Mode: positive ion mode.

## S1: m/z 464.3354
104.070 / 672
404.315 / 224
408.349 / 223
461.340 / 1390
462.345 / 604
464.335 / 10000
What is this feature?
Tentative composition C25H47NNaO5+. Another ion of the same compound would help confirm this. RT 1003 s.

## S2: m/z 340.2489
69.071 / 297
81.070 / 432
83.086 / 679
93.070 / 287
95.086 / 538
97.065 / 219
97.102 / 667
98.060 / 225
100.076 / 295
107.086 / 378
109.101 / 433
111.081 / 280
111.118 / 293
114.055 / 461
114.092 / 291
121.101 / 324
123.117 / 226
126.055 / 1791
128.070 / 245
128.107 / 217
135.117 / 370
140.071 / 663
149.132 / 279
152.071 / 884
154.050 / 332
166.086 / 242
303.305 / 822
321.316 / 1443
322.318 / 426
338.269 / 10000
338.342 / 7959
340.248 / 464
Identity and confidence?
Tentative composition C19H34NO4+. Much of the strong signal is not assigned to this ion. RT 1009 s.

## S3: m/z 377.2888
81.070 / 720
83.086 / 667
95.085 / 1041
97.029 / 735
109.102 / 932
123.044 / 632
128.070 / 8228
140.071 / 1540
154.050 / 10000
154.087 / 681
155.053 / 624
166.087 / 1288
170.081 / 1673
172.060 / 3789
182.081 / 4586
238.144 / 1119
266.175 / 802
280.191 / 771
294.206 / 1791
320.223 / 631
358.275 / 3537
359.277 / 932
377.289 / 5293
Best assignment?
Low-mass fragments fit 154.087 C8H12NO2+, 109.102 C8H13+, 97.029 C5H5O2+, 95.085 C7H11+, 83.086 C6H11+, 81.070 C6H9+. RT 942 s.

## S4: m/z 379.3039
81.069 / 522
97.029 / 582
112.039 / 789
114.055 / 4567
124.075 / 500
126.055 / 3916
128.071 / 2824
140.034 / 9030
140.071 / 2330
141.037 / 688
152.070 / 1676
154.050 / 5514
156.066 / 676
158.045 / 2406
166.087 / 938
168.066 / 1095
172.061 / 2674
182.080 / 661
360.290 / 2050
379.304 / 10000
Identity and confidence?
Low-mass fragments fit 154.050 C7H8NO3+, 140.034 C6H6NO3+, 128.071 C6H10NO2+, 126.055 C6H8NO2+, 114.055 C5H8NO2+, 112.039 C5H6NO2+, 97.029 C5H5O2+, 81.069 C6H9+. RT 1015 s.

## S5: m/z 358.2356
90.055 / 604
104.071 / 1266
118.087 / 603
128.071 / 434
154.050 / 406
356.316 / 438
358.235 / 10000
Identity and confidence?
Tentative composition C20H33NNaO3+. Another ion of the same compound would help confirm this. Estimated probability 0.82. RT 914 s.
Fragment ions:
  358.235 C20H33NNaO3+ precursor
  154.050 C7H8NO3+
  128.071 C6H10NO2+
  118.087 C5H12NO2+
  104.071 C4H10NO2+
  90.055 C3H8NO2+

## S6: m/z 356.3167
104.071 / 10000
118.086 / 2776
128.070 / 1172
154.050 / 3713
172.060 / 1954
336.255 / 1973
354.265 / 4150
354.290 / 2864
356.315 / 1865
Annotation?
Tentative composition C21H42NO3+. RT 972 s.

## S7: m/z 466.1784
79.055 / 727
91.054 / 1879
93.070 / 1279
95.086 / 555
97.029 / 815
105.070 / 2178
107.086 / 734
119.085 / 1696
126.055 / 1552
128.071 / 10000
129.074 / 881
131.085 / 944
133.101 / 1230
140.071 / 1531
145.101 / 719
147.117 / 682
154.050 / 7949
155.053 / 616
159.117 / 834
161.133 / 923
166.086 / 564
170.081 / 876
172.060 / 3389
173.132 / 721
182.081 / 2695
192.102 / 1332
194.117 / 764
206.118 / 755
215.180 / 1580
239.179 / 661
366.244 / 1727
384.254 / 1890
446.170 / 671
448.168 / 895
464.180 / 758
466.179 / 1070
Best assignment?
Low-mass fragments fit 173.132 C13H17+, 161.133 C12H17+, 159.117 C12H15+, 154.050 C7H8NO3+, 147.117 C11H15+, 145.101 C11H13+, 133.101 C10H13+, 131.085 C10H11+, 119.085 C9H11+, 107.086 C8H11+, 105.070 C8H9+, 97.029 C5H5O2+, 95.086 C7H11+, 93.070 C7H9+, 91.054 C7H7+, 79.055 C6H7+. Ranked ion formulas (unconfirmed): C25H28N3O4S+ (score 0.38, explains 90%); C21H28N3O9+ (score 0.14, explains 87%). RT 914 s.

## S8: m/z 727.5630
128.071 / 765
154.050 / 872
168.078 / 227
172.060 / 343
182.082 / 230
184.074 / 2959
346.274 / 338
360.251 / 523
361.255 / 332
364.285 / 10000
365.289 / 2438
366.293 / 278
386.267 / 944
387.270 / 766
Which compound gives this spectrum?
Possibly a dimer of the ion at 364.285. Low-mass fragments fit 154.050 C7H8NO3+, 128.071 C6H10NO2+. RT 979 s.

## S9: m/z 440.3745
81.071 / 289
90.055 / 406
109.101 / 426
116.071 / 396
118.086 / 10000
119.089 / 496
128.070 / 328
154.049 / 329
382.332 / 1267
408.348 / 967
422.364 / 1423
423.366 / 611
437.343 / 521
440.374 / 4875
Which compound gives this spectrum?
Tentative composition C26H50NO4+. Likely class: Carboxylic acids and derivatives. Estimated probability 0.84. RT 981 s.
Fragment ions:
  440.374 C26H50NO4+ precursor
  422.364 C26H48NO3+ (H2O lost)
  408.348 C25H46NO3+ (CH4O lost)
  382.332 C23H44NO3+ (C3H6O lost)
  118.086 C5H12NO2+
  109.101 C8H13+
  90.055 C3H8NO2+

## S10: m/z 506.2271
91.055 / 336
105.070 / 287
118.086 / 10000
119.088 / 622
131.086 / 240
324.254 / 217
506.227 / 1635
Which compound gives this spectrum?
Low-mass fragments fit 118.086 C5H12NO2+. Ranked ion formulas (unconfirmed): C28H32N3O6+ (score 0.10, explains 89%). RT 912 s.

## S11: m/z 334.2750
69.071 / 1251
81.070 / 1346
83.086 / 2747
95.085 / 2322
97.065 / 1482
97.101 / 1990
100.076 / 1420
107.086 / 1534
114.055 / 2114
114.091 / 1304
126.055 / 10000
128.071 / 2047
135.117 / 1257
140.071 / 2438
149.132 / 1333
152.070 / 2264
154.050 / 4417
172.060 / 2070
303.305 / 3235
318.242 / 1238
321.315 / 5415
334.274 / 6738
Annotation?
Low-mass fragments fit 149.132 C11H17+, 140.071 C7H10NO2+, 135.117 C10H15+, 128.071 C6H10NO2+, 114.055 C5H8NO2+, 107.086 C8H11+, 97.101 C7H13+, 97.065 C6H9O+, 95.085 C7H11+, 83.086 C6H11+, 81.070 C6H9+, 69.071 C5H9+. RT 1010 s.

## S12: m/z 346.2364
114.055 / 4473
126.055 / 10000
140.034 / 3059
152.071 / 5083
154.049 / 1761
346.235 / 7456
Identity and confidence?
Ion C21H32NO3+, likely [M+H]+ of C21H31NO3; structure open. Estimated probability 0.72. RT 981 s.
Fragment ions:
  346.235 C21H32NO3+ precursor
  154.049 C7H8NO3+
  152.071 C8H10NO2+
  140.034 C6H6NO3+
  126.055 C6H8NO2+
  114.055 C5H8NO2+
Structure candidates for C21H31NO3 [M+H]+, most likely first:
  CCCCCCC=CCCCC=CCOC(=O)c1ccc(N)c(O)c1 0.10
  something else 0.90

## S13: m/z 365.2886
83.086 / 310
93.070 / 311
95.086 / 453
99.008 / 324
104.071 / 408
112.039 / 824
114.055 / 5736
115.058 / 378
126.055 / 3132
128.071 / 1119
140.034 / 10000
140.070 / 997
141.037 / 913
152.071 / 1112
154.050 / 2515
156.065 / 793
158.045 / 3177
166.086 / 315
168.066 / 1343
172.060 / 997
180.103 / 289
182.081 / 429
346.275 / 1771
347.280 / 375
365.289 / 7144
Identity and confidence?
Tentative composition C22H38NO3+. The selected precursor is its M+1 isotope peak. Estimated probability 0.79. RT 970 s.

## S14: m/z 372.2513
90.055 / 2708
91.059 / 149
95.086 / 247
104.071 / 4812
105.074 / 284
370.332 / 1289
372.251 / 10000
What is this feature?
Ranked ion formulas (unconfirmed): C23H34NO3+ (score 0.54, explains 68%). Top candidate: [M+H]+ of C23H33NO3. If C23H34NO3+: fragments: 104.071 C4H10NO2+, 95.086 C7H11+, 90.055 C3H8NO2+. RT 951 s.

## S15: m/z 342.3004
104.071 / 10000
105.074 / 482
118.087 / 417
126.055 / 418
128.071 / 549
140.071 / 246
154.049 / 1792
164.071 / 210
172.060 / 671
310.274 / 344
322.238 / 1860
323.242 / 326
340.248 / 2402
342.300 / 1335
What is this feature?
Ion C20H40NO3+, likely [M+H]+ of C20H39NO3; structure open. Estimated probability 0.80. RT 921 s.
Fragment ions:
  342.300 C20H40NO3+ precursor
  128.071 C6H10NO2+
  126.055 C6H8NO2+
  118.087 C5H12NO2+
  104.071 C4H10NO2+

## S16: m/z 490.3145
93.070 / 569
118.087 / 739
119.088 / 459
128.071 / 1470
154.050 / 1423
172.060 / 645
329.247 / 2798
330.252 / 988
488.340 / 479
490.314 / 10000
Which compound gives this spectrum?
Ranked ion formulas (unconfirmed): C28H44NO6+ (score 0.58, explains 85%). If C28H44NO6+: fragment formulas: 329.247 C22H33O2+, 172.060 C7H10NO4+, 154.050 C7H8NO3+, 128.071 C6H10NO2+, 118.087 C5H12NO2+, 93.070 C7H9+. RT 947 s.

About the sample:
Organism: Melophlus (sponge)
Material: frozen sponge tissue
Extract: dichloromethane-methanol (1:1)
Setting: Guam
Method: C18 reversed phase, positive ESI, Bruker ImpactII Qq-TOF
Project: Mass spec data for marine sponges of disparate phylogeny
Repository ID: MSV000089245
